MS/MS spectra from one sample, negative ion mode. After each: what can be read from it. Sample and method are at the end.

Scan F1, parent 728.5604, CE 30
Intense, above 50% of base peak: 281.2487 [C18H33O2-] / 682.6354
Moderate, 15-50%: 279.2329 [C18H31O2-] / 383.3535 [C24H47O3-]
Faint, below 15%: 89.0240 [C3H5O3-] / 426.3947 [C26H52NO3-] / 438.3947 [C27H52NO3-]
-> Composition C41H79NO7P-; not identified further. Class: Glycerophospholipids. (p = 0.94) The spectrum may be mixed. Elutes at 13.1 min.

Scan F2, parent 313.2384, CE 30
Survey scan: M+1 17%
Intense, above 50% of base peak: 313.2387 [C18H33O4- (precursor)]
Moderate, 15-50%: 129.0918 [C7H13O2-] / 183.1389 [C11H19O2-] / 201.1131 [C10H17O4-] / 255.2325 [C16H31O2-]
Faint, below 15%: 75.0083 [C2H3O3-] / 171.1024 [C9H15O3-] / 277.2169 [C18H29O2-] / 293.8546 / 295.2286 [C18H31O3-]
-> Likely the lipid FA 18:1;O2 (C18H34O4, [M-H]-). (p = 0.76). Elutes at 13.1 min.

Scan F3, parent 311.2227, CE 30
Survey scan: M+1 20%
Intense, above 50% of base peak: 171.1023 [C9H15O3-] / 293.2123 [C18H29O3-] / 311.2228 [C18H31O4- (precursor)]
Moderate, 15-50%: 114.9766 / 146.9610 / 149.0970 [C10H13O-] / 174.9556 / 181.1600 [C12H21O-] / 211.1337 [C12H19O3-] / 249.2226 [C17H29O-]
-> Best ion formula, uncertain: C18H31O4-. (p = 0.67). Elutes at 13.1 min.

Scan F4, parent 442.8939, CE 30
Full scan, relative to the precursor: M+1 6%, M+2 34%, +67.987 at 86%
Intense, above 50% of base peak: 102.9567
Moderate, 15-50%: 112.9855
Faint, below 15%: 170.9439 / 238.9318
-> Likely inorganic or metal-containing ion. (p = 0.80). Elutes at 13.1 min.

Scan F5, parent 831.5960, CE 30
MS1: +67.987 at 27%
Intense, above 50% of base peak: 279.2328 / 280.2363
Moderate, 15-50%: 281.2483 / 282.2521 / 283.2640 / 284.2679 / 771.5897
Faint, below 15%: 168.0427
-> Likely the lipid PC 36:2 (C44H84NO8P, [M+HCOO]-). What was isolated is the M+1 isotope of that ion. (p = 0.90). Elutes at 13.1 min.

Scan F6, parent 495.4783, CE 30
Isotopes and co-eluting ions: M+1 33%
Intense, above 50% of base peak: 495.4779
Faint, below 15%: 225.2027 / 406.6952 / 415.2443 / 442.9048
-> Best ion formula, uncertain: C32H63O3-. A better scan would help confirm this. Elutes at 13.1 min.

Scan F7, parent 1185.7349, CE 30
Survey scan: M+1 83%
Intense, above 50% of base peak: 152.9957 [C3H6O5P-] / 279.2331 [C18H31O2-]
Moderate, 15-50%: 433.2376
Faint, below 15%: 78.9587 [O3P-] / 103.1029 / 112.9854 / 179.9006 / 548.7669 / 832.5354 / 1164.8584
-> C63H111O16P2-; most likely C63H112O16P2 as [M-H]-. No structure assigned. (p = 0.70). Elutes at 13.1 min.
Structure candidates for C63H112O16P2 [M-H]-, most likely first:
- CCCCCC=CCC=CCCCCCCCC(=O)OCC(O)COP(=O)(O)OCC(O)COP(=O)(O)OCC(COC(=O)CCCCCCCC=CCC=CCCCCC)OC(=O)CCCCCCCC=CCC=CCCCCC, p=30%
- 1,2,2'-trilinoleoyl-,1'-monolysocardiolipin, CCCCCC=CCC=CCCCCCCCC(=O)OCC(COP(=O)(O)OCC(O)COP(=O)(O)OCC(CO)OC(=O)CCCCCCCC=CCC=CCCCCC)OC(=O)CCCCCCCC=CCC=CCCCCC, p=15%
- something else, p=55%

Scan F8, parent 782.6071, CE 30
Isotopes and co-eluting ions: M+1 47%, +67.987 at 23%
Intense, above 50% of base peak: 279.2329 [C18H31O2-]
Faint, below 15%: 520.3767 [C27H55NO6P-]
-> C45H85NO7P-; most likely C45H86NO7P as [M-H]-. No structure assigned. (p = 0.99). Elutes at 13.2 min.

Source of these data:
Source: Helicoverpa armigera
MS platform: Thermo Fusion Tribrid Orbitrap
Preparation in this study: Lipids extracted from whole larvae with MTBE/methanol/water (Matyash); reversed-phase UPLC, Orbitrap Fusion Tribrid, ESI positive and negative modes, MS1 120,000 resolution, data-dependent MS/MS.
This injection: material: whole larvae; time: late response (48 h); treatment: artificial diet (control); method: negative mode; medium: artificial diet
Study: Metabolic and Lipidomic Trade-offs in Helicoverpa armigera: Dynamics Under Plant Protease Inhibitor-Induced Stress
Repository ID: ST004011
